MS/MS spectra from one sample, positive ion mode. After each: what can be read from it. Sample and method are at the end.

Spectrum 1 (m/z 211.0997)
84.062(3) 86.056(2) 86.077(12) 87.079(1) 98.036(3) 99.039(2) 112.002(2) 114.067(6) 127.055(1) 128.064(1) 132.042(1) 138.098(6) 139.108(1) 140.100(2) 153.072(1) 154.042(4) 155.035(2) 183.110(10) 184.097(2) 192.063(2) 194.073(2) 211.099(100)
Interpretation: Losses from the precursor: NH3 to 194.073, C4H8 to 155.035. No confident formula. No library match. RT = 421 s

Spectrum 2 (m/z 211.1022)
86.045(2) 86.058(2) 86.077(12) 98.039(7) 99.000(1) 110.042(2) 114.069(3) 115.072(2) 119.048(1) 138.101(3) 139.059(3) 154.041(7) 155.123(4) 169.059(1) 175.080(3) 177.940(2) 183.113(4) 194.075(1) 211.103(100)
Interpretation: Losses from the precursor: NH3 to 194.075, 2 H2O to 175.080. Fragments with one fitting formula: 86.058 C4H8NO+. No confident formula. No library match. RT = 430 s

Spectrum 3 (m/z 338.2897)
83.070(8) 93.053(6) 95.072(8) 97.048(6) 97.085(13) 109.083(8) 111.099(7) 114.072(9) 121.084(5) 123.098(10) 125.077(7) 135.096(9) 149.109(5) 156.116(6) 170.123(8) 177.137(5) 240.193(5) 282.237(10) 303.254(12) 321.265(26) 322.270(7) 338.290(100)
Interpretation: Fragments with one fitting formula: 93.053 C3H9O3+. No confident formula. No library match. RT = 464 s

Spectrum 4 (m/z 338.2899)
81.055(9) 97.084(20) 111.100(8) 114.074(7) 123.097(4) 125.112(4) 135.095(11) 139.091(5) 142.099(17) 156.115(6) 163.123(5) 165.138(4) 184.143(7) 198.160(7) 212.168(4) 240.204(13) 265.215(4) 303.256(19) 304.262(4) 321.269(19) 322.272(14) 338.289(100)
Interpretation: No confident formula. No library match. RT = 466 s

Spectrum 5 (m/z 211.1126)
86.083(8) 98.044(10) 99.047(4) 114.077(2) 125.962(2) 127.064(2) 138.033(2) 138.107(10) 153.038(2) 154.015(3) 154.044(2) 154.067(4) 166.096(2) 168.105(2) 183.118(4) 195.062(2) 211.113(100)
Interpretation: Losses from the precursor: CO to 183.118, HNCO to 168.105. No confident formula. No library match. RT = 472 s

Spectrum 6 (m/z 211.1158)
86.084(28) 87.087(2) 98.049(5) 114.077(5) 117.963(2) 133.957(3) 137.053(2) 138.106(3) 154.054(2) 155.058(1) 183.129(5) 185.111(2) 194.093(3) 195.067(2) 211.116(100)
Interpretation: Tentative formulas, best first: C7H16N4NaO2+ (41% of fragment height). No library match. RT = 484 s

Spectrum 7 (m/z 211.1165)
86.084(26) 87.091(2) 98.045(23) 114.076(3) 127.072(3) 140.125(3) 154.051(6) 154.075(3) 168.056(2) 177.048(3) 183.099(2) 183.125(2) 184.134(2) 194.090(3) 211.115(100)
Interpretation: Losses from the precursor: NH3 to 194.090. Tentative formulas, best first: C7H16N4NaO2+ (54% of fragment height). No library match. RT = 487 s

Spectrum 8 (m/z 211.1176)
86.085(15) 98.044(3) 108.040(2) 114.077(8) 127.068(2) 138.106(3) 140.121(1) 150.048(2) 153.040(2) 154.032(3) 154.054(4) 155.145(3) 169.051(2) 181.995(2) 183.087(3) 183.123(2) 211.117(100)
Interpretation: Losses from the precursor: CO to 183.123, C2H4 to 183.087. No confident formula. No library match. RT = 493 s

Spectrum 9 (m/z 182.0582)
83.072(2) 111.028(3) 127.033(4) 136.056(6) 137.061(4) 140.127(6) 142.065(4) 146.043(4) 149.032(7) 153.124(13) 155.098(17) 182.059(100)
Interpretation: Best ion formula, uncertain: C5H13NO4P+. RT = 493 s

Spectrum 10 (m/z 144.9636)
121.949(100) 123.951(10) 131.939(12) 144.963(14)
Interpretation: Reads as inorganic or metal-containing ion. Confidence 0.80. RT = 493 s

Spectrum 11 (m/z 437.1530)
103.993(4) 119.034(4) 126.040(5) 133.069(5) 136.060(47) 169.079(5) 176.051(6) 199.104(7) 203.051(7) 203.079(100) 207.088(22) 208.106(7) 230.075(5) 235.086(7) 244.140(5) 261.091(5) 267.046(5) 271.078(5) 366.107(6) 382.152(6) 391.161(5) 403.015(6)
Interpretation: Tentative formulas, best first: C18H26N2NaO9+ (89% of fragment height). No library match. RT = 502 s

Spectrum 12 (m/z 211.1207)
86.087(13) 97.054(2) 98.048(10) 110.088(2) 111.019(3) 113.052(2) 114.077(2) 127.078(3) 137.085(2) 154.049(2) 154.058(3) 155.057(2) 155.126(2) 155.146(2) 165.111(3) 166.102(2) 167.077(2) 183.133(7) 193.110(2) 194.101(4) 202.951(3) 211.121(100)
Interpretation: Losses from the precursor: H2O to 193.110, C4H8 to 155.057. No confident formula. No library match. RT = 506 s

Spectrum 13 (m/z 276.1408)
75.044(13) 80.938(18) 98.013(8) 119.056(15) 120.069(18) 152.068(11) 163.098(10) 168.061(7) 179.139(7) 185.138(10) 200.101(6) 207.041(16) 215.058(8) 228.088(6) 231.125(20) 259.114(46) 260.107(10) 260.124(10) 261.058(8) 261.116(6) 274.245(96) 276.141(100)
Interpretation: Losses from the precursor: NH3 to 259.114. Fragments with one fitting formula: 75.044 C3H7O2+. No confident formula. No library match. RT = 509 s

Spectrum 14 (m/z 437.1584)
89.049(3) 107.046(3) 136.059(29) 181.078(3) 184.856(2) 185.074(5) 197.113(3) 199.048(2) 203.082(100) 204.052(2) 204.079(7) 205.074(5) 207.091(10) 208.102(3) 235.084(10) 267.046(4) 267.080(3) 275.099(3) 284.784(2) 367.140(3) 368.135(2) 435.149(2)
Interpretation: Tentative formulas, best first: C17H29N2O9S+ (97% of fragment height). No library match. RT = 513 s

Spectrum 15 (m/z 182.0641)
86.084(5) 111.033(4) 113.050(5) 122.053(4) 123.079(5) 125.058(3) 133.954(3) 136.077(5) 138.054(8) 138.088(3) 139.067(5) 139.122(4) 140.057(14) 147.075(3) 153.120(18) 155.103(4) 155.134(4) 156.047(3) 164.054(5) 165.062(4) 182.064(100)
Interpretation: Losses from the precursor: H2O to 164.054. Fragments with one fitting formula: 147.075 C5H11N2O3+. No confident formula. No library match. RT = 525 s

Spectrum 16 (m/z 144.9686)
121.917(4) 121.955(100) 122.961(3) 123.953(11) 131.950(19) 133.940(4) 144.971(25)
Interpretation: Reads as inorganic or metal-containing ion. Confidence 0.80. RT = 527 s

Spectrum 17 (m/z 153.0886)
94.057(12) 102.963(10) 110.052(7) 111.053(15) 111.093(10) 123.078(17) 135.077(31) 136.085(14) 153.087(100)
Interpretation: Losses from the precursor: H2O to 135.077, CH2O to 123.078. No confident formula. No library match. RT = 528 s

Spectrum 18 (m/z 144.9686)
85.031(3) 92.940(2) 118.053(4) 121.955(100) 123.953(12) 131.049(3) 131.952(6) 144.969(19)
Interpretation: Reads as inorganic or metal-containing ion. Confidence 0.80. RT = 528 s

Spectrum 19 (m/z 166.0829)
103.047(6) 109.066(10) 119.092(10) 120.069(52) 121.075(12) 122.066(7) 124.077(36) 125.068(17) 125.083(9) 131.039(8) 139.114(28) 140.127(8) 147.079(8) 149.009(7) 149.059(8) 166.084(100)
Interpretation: No confident formula. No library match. RT = 538 s

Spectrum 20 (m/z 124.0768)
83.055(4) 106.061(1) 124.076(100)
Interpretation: Best ion formula, uncertain: C7H10NO+. RT = 538 s

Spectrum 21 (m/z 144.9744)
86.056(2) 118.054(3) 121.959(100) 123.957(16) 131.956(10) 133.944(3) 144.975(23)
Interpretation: Reads as inorganic or metal-containing ion. Confidence 0.80. RT = 558 s

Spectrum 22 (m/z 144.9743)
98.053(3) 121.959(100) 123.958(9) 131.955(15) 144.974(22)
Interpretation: Reads as inorganic or metal-containing ion. Confidence 0.80. RT = 559 s

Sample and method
Organism or sample type: Escherichia coli
Instrument: maXis 4G
Material: culture supernatant
Extract: solid-phase extraction, methanol eluate
Medium: tryptic soy broth
Study: AMG Bloom Attack
Tags: bacteria, cultures, bloom
Repository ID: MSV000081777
